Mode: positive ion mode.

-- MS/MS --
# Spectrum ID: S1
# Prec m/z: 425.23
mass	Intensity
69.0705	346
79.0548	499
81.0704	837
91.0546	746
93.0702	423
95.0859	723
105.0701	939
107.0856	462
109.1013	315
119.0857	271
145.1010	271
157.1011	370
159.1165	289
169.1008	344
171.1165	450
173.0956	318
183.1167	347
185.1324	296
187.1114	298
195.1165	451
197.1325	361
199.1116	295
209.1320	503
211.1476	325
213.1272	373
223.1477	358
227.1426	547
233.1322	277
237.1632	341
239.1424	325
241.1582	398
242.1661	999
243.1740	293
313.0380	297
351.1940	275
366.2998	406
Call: Fragments with one fitting formula: 173.0956 C12H13O+, 171.1165 C13H15+, 169.1008 C13H13+, 159.1165 C12H15+, 157.1011 C12H13+, 145.1010 C11H13+, 119.0857 C9H11+, 109.1013 C8H13+, 107.0856 C8H11+, 105.0701 C8H9+, 95.0859 C7H11+, 93.0702 C7H9+, 91.0546 C7H7+. Commonly read as 91.0546 (benzyl or tropylium), though other structures fit. Formula: undetermined. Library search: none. Elutes at 2653 s.

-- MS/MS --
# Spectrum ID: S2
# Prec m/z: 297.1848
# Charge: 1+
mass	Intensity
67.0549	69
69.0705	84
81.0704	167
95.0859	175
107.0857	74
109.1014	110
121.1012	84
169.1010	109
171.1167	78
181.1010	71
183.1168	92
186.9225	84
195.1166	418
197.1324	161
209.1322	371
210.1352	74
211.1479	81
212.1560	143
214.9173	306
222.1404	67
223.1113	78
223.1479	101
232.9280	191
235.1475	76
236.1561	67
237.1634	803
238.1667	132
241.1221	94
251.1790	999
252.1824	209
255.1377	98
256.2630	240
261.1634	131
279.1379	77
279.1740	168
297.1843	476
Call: Fragments with one fitting formula: 171.1167 C13H15+, 169.1010 C13H13+, 109.1014 C8H13+, 107.0857 C8H11+, 95.0859 C7H11+. Formula: undetermined. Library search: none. Elutes at 2655 s.

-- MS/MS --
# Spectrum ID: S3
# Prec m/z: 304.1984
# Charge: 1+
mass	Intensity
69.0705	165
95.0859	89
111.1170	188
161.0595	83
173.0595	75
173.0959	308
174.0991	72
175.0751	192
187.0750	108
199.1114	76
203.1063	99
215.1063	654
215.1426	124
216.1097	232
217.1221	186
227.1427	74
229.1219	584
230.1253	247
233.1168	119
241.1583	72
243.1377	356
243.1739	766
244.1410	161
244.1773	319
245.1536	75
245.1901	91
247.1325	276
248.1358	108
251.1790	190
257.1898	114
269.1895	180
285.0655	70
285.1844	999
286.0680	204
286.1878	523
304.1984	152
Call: Fragments with one fitting formula: 111.1170 C8H15+, 95.0859 C7H11+. Formula: undetermined. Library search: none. Elutes at 2656 s.

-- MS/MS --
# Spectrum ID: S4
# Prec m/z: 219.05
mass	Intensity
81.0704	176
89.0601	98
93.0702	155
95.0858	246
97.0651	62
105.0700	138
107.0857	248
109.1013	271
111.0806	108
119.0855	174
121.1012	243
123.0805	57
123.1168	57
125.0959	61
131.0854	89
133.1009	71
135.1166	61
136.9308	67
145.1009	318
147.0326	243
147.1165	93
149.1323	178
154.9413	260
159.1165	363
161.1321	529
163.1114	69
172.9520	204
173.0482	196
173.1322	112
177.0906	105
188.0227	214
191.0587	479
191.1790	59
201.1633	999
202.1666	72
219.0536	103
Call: Fragments with one fitting formula: 89.0601 C4H9O2+. Formula: undetermined. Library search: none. Elutes at 2656 s.

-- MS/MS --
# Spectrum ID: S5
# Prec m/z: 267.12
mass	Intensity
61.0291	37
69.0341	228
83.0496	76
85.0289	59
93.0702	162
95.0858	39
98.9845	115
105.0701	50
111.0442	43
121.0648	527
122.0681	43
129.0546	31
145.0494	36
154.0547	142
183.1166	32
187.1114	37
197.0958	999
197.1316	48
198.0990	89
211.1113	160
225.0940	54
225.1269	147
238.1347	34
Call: Probably not a sample metabolite as such: calcium adduct ion, CaC14H24Cl+. Elutes at 2658 s.

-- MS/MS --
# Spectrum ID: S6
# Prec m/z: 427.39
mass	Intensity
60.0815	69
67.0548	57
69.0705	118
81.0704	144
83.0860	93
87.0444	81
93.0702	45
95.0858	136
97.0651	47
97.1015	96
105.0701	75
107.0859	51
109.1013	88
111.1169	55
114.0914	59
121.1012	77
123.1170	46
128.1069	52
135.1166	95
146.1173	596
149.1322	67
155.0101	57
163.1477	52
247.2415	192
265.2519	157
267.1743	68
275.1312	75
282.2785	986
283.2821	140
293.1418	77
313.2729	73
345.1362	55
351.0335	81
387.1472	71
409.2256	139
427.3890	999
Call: Fragments with one fitting formula: 163.1477 C12H19+, 149.1322 C11H17+, 146.1173 C7H16NO2+, 135.1166 C10H15+, 128.1069 C7H14NO+, 114.0914 C6H12NO+, 111.1169 C8H15+, 109.1013 C8H13+, 107.0859 C8H11+, 105.0701 C8H9+, 97.1015 C7H13+, 95.0858 C7H11+, 87.0444 C4H7O2+. Formula: undetermined. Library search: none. Elutes at 2658 s.

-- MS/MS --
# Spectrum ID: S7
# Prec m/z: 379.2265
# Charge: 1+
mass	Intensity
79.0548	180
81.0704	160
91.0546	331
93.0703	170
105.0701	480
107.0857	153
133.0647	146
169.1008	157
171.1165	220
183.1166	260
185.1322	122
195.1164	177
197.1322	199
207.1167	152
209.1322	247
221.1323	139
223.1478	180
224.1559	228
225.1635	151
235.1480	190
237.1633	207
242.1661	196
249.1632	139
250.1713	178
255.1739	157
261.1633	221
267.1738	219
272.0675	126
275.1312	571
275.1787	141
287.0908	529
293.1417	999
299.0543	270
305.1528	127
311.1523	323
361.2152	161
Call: Fragments with one fitting formula: 171.1165 C13H15+, 169.1008 C13H13+, 107.0857 C8H11+, 105.0701 C8H9+, 93.0703 C7H9+, 91.0546 C7H7+. Commonly read as 91.0546 (benzyl or tropylium), though other structures fit. Formula: undetermined. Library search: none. Elutes at 2659 s.

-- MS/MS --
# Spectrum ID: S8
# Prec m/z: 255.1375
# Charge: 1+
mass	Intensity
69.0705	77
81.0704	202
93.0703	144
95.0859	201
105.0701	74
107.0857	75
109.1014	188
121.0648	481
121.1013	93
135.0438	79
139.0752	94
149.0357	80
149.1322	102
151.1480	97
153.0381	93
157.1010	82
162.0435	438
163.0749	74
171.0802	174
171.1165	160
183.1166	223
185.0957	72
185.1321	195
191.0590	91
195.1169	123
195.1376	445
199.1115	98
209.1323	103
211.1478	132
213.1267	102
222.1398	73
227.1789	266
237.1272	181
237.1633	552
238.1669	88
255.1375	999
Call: Fragments with one fitting formula: 171.1165 C13H15+, 157.1010 C12H13+, 149.1322 C11H17+, 121.0648 C8H9O+, 109.1014 C8H13+, 107.0857 C8H11+, 105.0701 C8H9+, 95.0859 C7H11+. Formula: undetermined. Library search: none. Elutes at 2659 s.

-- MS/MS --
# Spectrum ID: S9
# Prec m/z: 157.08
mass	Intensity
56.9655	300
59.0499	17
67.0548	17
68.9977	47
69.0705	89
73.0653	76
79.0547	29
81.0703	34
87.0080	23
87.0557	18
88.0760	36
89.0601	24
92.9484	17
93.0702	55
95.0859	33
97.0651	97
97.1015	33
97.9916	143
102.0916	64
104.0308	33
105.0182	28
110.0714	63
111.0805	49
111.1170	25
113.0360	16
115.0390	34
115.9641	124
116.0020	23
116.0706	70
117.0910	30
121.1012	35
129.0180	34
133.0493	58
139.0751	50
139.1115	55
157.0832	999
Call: Fragments with one fitting formula: 97.1015 C7H13+, 95.0859 C7H11+, 93.0702 C7H9+. Formula: undetermined. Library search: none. Elutes at 2664 s.

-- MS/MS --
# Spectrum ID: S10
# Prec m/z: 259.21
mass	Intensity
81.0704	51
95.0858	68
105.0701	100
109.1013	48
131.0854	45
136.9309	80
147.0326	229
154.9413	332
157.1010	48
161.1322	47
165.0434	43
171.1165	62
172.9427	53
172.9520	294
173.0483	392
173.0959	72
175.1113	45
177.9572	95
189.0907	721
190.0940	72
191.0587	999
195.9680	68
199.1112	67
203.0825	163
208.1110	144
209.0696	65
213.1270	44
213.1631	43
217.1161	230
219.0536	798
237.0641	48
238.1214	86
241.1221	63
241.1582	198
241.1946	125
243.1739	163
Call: Formula: undetermined. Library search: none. Elutes at 2671 s.

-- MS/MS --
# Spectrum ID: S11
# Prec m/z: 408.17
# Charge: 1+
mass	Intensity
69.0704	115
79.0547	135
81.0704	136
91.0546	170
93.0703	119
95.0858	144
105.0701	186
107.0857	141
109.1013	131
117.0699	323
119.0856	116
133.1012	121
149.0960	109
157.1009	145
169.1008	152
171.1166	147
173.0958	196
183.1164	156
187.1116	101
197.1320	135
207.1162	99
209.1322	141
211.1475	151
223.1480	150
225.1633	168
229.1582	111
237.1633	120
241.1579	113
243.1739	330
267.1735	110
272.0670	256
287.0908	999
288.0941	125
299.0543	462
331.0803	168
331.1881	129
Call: Fragments with one fitting formula: 171.1166 C13H15+, 169.1008 C13H13+, 157.1009 C12H13+, 149.0960 C10H13O+, 133.1012 C10H13+, 119.0856 C9H11+, 117.0699 C9H9+, 109.1013 C8H13+, 107.0857 C8H11+, 105.0701 C8H9+, 95.0858 C7H11+, 91.0546 C7H7+. Commonly read as 91.0546 (benzyl or tropylium), though other structures fit. Formula: undetermined. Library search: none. Elutes at 2672 s.

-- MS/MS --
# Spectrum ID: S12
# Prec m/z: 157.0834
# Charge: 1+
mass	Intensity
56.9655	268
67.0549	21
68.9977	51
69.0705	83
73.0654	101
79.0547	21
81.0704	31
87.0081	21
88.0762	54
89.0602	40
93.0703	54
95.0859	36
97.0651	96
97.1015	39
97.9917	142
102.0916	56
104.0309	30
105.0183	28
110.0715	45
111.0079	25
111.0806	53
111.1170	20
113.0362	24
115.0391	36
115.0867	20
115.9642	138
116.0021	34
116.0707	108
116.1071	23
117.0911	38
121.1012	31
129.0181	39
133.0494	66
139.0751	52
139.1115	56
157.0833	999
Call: Fragments with one fitting formula: 117.0911 C6H13O2+, 116.0707 C5H10NO2+, 115.0867 C5H11N2O+, 110.0715 C5H8N3+. Commonly read as 110.0715 (histidine immonium), though other structures fit. Formula: undetermined. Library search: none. Elutes at 2685 s.

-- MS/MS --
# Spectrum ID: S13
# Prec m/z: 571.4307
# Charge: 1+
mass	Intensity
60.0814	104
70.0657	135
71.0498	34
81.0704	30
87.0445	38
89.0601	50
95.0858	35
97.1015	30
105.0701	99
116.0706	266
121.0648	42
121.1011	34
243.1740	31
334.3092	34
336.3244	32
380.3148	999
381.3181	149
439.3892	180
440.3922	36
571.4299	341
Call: Fragments with one fitting formula: 116.0706 C5H10NO2+, 105.0701 C8H9+. Formula: undetermined. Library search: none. Elutes at 2698 s.

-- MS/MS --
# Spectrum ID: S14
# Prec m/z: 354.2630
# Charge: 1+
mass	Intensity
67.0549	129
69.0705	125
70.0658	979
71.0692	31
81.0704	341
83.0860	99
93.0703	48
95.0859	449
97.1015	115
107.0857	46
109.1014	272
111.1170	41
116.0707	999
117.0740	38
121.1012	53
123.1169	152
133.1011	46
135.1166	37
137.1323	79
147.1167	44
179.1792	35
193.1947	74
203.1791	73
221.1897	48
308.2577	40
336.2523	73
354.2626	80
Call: Fragments with one fitting formula: 137.1323 C10H17+, 123.1169 C9H15+, 116.0707 C5H10NO2+, 109.1014 C8H13+, 97.1015 C7H13+, 95.0859 C7H11+. Formula: undetermined. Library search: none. Elutes at 2701 s.

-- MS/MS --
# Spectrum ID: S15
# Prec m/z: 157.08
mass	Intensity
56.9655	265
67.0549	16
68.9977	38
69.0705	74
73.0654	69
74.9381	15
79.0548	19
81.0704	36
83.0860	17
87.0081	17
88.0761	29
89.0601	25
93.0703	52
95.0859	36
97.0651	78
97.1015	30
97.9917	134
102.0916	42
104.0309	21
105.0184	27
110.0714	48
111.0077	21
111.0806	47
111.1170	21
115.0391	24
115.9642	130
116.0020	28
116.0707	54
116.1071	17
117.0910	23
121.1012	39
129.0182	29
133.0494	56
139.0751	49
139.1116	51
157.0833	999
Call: Fragments with one fitting formula: 97.1015 C7H13+, 95.0859 C7H11+, 93.0703 C7H9+. Formula: undetermined. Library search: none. Elutes at 2706 s.

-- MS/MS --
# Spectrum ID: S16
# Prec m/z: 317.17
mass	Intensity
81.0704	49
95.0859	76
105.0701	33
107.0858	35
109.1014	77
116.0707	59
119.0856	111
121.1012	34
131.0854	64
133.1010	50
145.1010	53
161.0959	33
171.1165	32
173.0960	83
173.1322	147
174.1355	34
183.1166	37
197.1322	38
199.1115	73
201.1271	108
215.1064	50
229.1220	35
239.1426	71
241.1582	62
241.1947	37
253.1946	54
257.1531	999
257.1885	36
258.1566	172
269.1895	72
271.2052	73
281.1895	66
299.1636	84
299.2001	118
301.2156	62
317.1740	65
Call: Fragments with one fitting formula: 133.1010 C10H13+, 131.0854 C10H11+, 119.0856 C9H11+, 116.0707 C5H10NO2+, 109.1014 C8H13+, 95.0859 C7H11+. Formula: undetermined. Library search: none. Elutes at 2707 s.

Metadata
Species: Aspergillus wentii
Mass spectrometer: Q Exactive
Dataset: FAC-MS A terreus
